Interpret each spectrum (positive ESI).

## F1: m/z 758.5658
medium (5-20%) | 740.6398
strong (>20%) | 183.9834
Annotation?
Ion formula probably C42H81NO8P+. A better scan would help confirm this. Much of the strong signal is not assigned to this ion. Elutes at 19.8 min.

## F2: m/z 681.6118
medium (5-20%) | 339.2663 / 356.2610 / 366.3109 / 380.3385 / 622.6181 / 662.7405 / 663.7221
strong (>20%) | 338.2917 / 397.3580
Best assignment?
Ranked ion formulas (unconfirmed): C41H81N2O5+ (48% of fragment height). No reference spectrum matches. Elutes at 19.8 min.

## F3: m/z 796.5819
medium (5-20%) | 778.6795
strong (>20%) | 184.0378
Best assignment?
C45H83NO8P+; most likely C45H82NO8P as [M+H]+. No structure assigned. Likely class: Glycerophospholipids. Elutes at 19.8 min.
Assigned peaks: 184.0378 C11H6NO2+

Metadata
Source given for the study: soil microbial community
Mass spectrometer: LTQ Orbitrap Velos Pro
Method: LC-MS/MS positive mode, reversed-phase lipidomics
Material: arid grassland soil
Time: 30 min after wet-up
Treatment: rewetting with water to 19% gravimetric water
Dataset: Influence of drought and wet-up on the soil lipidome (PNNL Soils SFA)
